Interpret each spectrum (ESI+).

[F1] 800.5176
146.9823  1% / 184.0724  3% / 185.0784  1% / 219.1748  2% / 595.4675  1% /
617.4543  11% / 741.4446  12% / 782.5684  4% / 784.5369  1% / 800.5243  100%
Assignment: A weak lead: PC 36:6, C44H76NO8P, [M+Na]+. RT = 5.6 min.
Fragment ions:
- m/z 800.5243 precursor
- m/z 741.4446 C41H67NaO8P+ (loss of C3H9N)
- m/z 219.1748 C15H23O+
- m/z 184.0724 C10H11NNaO+
- m/z 146.9823 C2H5NaO4P+

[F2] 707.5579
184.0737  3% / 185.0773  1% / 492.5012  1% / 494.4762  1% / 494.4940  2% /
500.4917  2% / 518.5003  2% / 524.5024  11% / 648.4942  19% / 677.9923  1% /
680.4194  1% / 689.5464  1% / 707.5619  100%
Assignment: Tentative formulas, best first: C41H75N2O7+ 0.62. Top candidate: [M+H]+ of C41H74N2O7. If C41H75N2O7+: fragment formulas: 689.5464 C41H73N2O6+, 524.5024 C33H66NO3+, 494.4940 C32H64NO2+. RT = 5.3 min

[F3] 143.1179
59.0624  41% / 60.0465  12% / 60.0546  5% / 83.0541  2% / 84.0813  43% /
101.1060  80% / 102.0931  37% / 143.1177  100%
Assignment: Ion formula probably C7H15N2O+. Another ion of the same compound would help confirm this. RT = 5.2 min

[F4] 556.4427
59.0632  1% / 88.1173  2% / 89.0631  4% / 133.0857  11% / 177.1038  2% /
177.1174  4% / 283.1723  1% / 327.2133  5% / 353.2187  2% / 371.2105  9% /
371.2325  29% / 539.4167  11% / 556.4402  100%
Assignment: Ion formula probably C28H62NO9+. This spectrum alone may not be enough to confirm it. RT = 5.1 min

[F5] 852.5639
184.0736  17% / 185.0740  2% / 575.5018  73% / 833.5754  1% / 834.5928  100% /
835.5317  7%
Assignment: Ion formula C43H83NO13P+; adduct and structure open. RT = 5.2 min

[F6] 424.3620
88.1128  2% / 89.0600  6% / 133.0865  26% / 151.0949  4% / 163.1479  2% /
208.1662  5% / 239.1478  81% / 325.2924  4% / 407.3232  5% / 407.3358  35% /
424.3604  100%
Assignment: Mass differences fit NH3 to 407.3358. Small ions: 133.0865 C6H13O3+, 89.0600 C4H9O2+. Often a marker: 133.0865 (polyethylene glycol unit); isomers are possible. RT = 5.2 min

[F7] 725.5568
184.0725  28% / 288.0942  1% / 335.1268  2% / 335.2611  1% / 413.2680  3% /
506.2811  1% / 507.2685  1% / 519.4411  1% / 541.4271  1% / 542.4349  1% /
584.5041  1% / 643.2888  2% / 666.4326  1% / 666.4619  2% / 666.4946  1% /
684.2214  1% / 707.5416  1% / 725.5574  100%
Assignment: Probably SM 36:4;O2, C41H77N2O6P, as [M+H]+. RT = 5.1 min.
Fragment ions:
- m/z 725.5574 precursor
- m/z 542.4349 C31H61NO4P+ (loss of C10H17NO2)
- m/z 184.0725 C5H15NO4P+

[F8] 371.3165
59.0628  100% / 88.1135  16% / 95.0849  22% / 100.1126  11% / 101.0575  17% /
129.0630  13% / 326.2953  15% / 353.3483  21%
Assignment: Mass differences fit CH3NO to 326.2953. Small ions: 100.1126 C6H14N+, 95.0849 C7H11+. RT = 5.1 min

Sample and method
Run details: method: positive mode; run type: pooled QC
Title: Metabolomics Workbench ST000674 - GNPS - Bmal1-ethanol based diet and liver injury
